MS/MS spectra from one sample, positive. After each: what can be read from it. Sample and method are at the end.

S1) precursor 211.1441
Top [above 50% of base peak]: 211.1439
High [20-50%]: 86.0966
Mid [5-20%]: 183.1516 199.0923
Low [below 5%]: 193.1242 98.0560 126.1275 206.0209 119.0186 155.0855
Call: Best ion formula, uncertain: C11H19N2O2+. It comes off at 177 s.

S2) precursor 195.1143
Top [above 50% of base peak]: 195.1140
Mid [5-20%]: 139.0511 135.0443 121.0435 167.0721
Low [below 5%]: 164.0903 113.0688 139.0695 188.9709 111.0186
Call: Best ion formula, uncertain: C8H20O3P+. The call may need more than this one scan. It comes off at 180 s.

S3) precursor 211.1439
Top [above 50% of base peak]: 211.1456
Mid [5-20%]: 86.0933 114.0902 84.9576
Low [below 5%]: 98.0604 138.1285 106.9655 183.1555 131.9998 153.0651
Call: Fragments with one fitting formula: 138.1285 C9H16N+, 98.0604 C5H8NO+. It comes off at 63 s.

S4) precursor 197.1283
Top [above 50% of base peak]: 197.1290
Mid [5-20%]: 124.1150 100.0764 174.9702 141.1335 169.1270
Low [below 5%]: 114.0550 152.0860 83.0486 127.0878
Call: Best ion formula, uncertain: C10H17N2O2+. It comes off at 167 s.

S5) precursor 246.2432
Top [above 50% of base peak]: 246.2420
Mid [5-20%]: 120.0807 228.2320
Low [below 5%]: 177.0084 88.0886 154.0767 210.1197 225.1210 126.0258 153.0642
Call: Best ion formula, uncertain: C14H32NO2+. It comes off at 183 s.

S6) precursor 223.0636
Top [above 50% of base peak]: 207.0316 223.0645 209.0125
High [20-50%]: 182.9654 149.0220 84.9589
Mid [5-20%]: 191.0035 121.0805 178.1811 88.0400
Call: Reads as siloxane background ion. A better scan would help confirm this. Estimated probability 0.93. It comes off at 200 s.

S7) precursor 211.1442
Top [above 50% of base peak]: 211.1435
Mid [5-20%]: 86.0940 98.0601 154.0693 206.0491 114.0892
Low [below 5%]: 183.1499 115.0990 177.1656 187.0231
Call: Ion formula C11H19N2O2+; adduct and structure open. It comes off at 243 s.

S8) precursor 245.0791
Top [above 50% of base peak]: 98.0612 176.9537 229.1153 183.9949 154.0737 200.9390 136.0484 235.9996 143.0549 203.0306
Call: Best ion formula, uncertain: C12H14NaO4+. A better scan would help confirm this. It comes off at 212 s.

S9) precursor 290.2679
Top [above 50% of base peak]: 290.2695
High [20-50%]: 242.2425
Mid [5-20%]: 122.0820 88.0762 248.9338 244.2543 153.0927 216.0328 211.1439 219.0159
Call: Best ion formula, uncertain: C16H36NO3+. A better scan would help confirm this. It comes off at 207 s.

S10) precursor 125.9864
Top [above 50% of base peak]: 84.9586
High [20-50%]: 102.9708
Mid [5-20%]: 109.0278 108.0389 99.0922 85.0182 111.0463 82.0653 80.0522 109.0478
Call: Reads as calcium adduct ion (CaC3H4NO2+). Estimated probability 0.65. It comes off at 248 s.

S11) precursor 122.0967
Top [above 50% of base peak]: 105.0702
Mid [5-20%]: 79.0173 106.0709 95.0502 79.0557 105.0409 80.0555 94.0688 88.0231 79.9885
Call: Ion formula C8H12N+; adduct and structure open. A better scan would help confirm this. Estimated probability 0.93. It comes off at 52 s.
Peak formulas, by exact mass: 105.0702 C8H9+

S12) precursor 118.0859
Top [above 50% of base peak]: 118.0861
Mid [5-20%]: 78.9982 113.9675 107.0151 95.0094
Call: Best ion formula, uncertain: C5H12NO2+. It comes off at 88 s.

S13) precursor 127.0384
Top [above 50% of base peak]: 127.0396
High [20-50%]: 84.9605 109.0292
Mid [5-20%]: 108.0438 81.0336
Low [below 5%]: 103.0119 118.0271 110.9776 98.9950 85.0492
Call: Ion formula C6H7O3+; adduct and structure open. It comes off at 70 s.

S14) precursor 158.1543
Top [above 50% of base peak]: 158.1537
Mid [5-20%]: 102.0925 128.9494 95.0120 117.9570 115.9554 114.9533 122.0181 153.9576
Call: Best ion formula, uncertain: C9H20NO+. It comes off at 200 s.

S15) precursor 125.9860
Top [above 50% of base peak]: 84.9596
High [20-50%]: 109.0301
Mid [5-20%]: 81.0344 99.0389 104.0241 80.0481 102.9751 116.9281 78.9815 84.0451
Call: No confident match or formula. It comes off at 33 s.

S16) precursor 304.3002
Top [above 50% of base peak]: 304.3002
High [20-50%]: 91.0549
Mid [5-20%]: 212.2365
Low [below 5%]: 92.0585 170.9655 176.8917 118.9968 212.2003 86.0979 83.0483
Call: Ion formula C21H38N+; adduct and structure open. Class: Benzene and substituted derivatives. A better scan would help confirm this. Estimated probability 0.94. It comes off at 259 s.
Peak formulas, by exact mass: 91.0549 C7H7+; 212.2365 C14H30N+; 304.3002 precursor

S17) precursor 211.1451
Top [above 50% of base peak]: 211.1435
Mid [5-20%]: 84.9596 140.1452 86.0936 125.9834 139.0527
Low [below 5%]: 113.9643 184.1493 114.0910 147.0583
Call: Best ion formula, uncertain: C11H19N2O2+. It comes off at 35 s.

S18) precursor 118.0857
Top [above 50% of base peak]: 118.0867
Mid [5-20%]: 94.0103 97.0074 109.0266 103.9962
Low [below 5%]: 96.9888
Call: Best ion formula, uncertain: C5H12NO2+. A better scan would help confirm this. It comes off at 122 s.

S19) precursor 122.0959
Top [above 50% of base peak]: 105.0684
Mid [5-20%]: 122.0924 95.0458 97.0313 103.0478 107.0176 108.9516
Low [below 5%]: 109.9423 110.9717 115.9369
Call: Best ion formula, uncertain: C8H12N+. A better scan would help confirm this. Estimated probability 0.87. It comes off at 143 s.
Peak formulas, by exact mass: 105.0684 C8H9+

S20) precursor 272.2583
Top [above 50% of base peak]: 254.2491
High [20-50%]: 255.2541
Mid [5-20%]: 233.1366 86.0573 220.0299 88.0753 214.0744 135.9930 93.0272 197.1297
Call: Ion formula C16H34NO2+; adduct and structure open. A better scan would help confirm this. Estimated probability 0.96. It comes off at 209 s.
Peak formulas, by exact mass: 88.0753 C4H10NO+; 254.2491 C16H32NO+

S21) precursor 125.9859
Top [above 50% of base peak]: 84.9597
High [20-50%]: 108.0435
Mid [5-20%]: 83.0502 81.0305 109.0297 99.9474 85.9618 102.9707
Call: Reads as calcium adduct ion (CaC3H4NO2+). Estimated probability 0.65. It comes off at 214 s.

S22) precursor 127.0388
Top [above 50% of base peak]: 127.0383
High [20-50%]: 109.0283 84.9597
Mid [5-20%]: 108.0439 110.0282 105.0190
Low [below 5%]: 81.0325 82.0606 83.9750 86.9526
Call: Ion formula C6H7O3+; adduct and structure open. It comes off at 101 s.

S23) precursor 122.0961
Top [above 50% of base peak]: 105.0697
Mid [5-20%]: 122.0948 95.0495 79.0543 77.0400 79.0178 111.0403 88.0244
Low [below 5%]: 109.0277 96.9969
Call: Ion formula C8H12N+; adduct and structure open. Class: Benzene and substituted derivatives. A better scan would help confirm this. Estimated probability 0.97. It comes off at 106 s.
Peak formulas, by exact mass: 79.0543 C6H7+; 105.0697 C8H9+; 122.0948 precursor

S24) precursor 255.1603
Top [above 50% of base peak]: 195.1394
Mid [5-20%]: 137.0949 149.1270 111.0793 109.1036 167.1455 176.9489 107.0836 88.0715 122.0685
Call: Ion formula C14H23O4+; adduct and structure open. A better scan would help confirm this. It comes off at 203 s.

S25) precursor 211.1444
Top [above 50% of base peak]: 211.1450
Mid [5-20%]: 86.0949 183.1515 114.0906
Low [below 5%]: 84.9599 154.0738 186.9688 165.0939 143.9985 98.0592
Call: Tentatively Cyclo(proline-leucine), CC(C)CC1NC(=O)C2CCCN2C1=O or a related isomer (C11H18N2O2, [M+H]+). It comes off at 95 s.

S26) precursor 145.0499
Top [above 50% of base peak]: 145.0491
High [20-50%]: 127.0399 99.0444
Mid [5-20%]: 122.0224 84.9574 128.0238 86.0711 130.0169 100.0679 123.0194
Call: Best ion formula, uncertain: C6H9O4+. It comes off at 83 s.

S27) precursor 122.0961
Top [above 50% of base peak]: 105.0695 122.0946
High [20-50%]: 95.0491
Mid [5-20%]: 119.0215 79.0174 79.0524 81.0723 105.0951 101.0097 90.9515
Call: Neutral losses: NH3 to 105.0695. Fragments with one fitting formula: 105.0695 C8H9+. It comes off at 85 s.

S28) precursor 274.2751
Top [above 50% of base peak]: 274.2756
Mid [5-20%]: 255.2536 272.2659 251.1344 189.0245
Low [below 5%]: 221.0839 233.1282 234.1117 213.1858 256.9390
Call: Best ion formula, uncertain: C16H36NO2+. It comes off at 209 s.

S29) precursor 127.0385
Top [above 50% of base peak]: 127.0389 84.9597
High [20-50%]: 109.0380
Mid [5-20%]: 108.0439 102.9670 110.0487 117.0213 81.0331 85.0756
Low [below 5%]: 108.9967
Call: Best ion formula, uncertain: C6H7O3+. A better scan would help confirm this. It comes off at 183 s.

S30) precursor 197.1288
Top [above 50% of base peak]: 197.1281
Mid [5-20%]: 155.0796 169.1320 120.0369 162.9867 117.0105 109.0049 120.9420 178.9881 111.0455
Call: Best ion formula, uncertain: C10H17N2O2+. It comes off at 71 s.

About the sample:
MS platform: maXis
Study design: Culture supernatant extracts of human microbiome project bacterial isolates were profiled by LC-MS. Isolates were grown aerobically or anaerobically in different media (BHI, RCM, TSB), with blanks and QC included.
Run type: blank
Method: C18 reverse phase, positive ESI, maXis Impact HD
Title: HMP cultures full set
Tags: bacteria, cultures, gut
Repository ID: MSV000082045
